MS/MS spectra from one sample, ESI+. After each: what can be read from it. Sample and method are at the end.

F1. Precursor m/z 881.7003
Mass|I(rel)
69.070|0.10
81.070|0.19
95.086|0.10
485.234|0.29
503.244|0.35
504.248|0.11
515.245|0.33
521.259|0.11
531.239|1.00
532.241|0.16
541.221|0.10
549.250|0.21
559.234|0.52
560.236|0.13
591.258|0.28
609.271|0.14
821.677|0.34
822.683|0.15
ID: By mass alone: 95.086 C7H11+, 81.070 C6H9+, 69.070 C5H9+. It comes off at 616 s.

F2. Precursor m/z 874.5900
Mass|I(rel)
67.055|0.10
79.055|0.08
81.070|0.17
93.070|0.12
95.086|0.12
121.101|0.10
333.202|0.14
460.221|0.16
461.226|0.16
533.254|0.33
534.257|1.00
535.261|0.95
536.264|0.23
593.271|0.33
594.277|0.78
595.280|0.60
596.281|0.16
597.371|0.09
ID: By mass alone: 95.086 C7H11+, 93.070 C7H9+, 81.070 C6H9+, 79.055 C6H7+, 67.055 C5H7+. It comes off at 628 s.

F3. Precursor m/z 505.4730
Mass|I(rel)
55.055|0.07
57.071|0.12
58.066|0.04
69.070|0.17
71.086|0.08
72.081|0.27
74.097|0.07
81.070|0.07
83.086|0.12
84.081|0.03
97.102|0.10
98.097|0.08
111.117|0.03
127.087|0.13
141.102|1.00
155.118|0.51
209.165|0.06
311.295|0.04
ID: By mass alone: 127.087 C6H11N2O+, 98.097 C6H12N+, 97.102 C7H13+, 83.086 C6H11+, 81.070 C6H9+, 74.097 C4H12N+, 72.081 C4H10N+, 71.086 C5H11+, 69.070 C5H9+, 57.071 C4H9+, 55.055 C4H7+. It comes off at 579 s.

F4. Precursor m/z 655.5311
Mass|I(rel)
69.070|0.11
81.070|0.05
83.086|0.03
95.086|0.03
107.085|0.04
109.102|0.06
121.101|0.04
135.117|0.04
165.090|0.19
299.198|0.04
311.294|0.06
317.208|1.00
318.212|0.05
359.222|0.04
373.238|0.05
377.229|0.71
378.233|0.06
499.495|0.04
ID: By mass alone: 109.102 C8H13+, 81.070 C6H9+, 69.070 C5H9+. It comes off at 614 s.

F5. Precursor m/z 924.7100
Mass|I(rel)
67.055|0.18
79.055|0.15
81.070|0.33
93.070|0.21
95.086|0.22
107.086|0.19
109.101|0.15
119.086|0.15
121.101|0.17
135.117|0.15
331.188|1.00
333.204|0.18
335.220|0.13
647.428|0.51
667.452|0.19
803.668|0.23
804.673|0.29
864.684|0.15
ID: By mass alone: 119.086 C9H11+, 109.101 C8H13+, 107.086 C8H11+, 95.086 C7H11+, 93.070 C7H9+, 81.070 C6H9+, 79.055 C6H7+, 67.055 C5H7+. It comes off at 619 s.

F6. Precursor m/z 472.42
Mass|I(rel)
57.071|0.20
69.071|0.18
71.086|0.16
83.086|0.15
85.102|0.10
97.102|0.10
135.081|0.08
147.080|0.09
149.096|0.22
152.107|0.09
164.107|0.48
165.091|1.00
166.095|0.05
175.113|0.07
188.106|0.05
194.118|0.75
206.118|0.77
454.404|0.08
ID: By mass alone: 152.107 C9H14NO+, 149.096 C10H13O+, 135.081 C9H11O+, 97.102 C7H13+, 85.102 C6H13+, 83.086 C6H11+, 71.086 C5H11+, 69.071 C5H9+, 57.071 C4H9+. It comes off at 575 s.

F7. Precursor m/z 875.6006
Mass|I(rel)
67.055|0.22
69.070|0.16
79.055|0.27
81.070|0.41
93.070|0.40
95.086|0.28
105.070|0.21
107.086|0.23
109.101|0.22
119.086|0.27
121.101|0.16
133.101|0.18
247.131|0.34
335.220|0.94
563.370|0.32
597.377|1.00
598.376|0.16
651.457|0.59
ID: By mass alone: 119.086 C9H11+, 109.101 C8H13+, 107.086 C8H11+, 105.070 C8H9+, 95.086 C7H11+, 93.070 C7H9+, 81.070 C6H9+, 79.055 C6H7+, 69.070 C5H9+, 67.055 C5H7+. It comes off at 639 s.

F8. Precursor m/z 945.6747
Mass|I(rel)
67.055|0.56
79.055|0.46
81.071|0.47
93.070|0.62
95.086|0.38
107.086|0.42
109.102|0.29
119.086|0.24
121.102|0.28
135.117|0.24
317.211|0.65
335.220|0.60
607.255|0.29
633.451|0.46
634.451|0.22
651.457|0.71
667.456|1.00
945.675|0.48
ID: By mass alone: 119.086 C9H11+, 109.102 C8H13+, 107.086 C8H11+, 95.086 C7H11+, 93.070 C7H9+, 81.071 C6H9+, 79.055 C6H7+, 67.055 C5H7+. It comes off at 634 s.

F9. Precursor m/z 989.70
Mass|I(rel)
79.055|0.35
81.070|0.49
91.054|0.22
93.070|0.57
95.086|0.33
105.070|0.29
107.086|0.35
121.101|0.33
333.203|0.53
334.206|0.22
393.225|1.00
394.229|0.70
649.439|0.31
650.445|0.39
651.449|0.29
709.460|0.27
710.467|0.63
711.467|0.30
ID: By mass alone: 107.086 C8H11+, 105.070 C8H9+, 95.086 C7H11+, 93.070 C7H9+, 91.054 C7H7+, 81.070 C6H9+, 79.055 C6H7+. It comes off at 612 s.

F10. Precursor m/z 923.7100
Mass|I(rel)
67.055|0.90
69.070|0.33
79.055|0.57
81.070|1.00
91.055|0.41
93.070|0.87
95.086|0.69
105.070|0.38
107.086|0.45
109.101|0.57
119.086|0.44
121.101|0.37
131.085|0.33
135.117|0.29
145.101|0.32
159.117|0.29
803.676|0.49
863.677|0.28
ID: By mass alone: 159.117 C12H15+, 145.101 C11H13+, 131.085 C10H11+, 119.086 C9H11+, 109.101 C8H13+, 107.086 C8H11+, 105.070 C8H9+, 95.086 C7H11+, 93.070 C7H9+, 91.055 C7H7+, 81.070 C6H9+, 79.055 C6H7+, 69.070 C5H9+, 67.055 C5H7+. It comes off at 630 s.

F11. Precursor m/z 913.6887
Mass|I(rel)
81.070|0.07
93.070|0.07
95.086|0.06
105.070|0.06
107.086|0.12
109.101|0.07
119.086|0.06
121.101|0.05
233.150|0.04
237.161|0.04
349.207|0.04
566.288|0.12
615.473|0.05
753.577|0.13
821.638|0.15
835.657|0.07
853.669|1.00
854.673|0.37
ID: By mass alone: 119.086 C9H11+, 109.101 C8H13+, 107.086 C8H11+, 105.070 C8H9+, 95.086 C7H11+, 93.070 C7H9+, 81.070 C6H9+. It comes off at 588 s.

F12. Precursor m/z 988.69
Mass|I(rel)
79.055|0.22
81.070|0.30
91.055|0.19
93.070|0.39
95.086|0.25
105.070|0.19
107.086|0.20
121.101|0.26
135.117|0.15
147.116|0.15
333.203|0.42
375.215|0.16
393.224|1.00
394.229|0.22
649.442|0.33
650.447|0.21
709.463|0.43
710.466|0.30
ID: By mass alone: 107.086 C8H11+, 105.070 C8H9+, 95.086 C7H11+, 93.070 C7H9+, 91.055 C7H7+, 81.070 C6H9+, 79.055 C6H7+. It comes off at 613 s.

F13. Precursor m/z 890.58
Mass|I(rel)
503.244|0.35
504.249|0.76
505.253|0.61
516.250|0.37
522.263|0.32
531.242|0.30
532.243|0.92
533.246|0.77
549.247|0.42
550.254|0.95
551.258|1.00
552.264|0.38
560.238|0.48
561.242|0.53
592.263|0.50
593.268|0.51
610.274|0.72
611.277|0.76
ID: No confident match or formula. It comes off at 592 s.

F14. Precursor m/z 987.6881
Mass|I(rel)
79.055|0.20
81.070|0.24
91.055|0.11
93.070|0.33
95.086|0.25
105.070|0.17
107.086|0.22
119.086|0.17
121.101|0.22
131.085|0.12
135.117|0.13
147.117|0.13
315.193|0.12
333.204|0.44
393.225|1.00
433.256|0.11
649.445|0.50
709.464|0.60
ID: By mass alone: 147.117 C11H15+, 131.085 C10H11+, 119.086 C9H11+, 107.086 C8H11+, 105.070 C8H9+, 95.086 C7H11+, 93.070 C7H9+, 91.055 C7H7+, 81.070 C6H9+, 79.055 C6H7+. It comes off at 610 s.

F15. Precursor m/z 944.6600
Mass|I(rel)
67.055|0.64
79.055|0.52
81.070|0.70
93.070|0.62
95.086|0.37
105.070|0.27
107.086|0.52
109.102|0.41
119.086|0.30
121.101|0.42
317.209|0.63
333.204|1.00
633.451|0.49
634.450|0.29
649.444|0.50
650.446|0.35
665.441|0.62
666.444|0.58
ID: By mass alone: 119.086 C9H11+, 109.102 C8H13+, 107.086 C8H11+, 105.070 C8H9+, 95.086 C7H11+, 93.070 C7H9+, 81.070 C6H9+, 79.055 C6H7+, 67.055 C5H7+. It comes off at 632 s.

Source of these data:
Organism or sample type: Euphorbiaceae
Mass spectrometer: Q-Exactive Plus
Preparation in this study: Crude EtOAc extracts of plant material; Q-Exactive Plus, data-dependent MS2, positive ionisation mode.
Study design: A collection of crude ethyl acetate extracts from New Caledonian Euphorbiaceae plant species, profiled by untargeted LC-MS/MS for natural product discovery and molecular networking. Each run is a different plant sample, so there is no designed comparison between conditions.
Method: Q-Exactive Plus, ddMS2, positive mode
Material: plant crude extract
Setting: New Caledonia
Extract: ethyl acetate
Title: New Caledonian Euphorbiaceae part1
Accession: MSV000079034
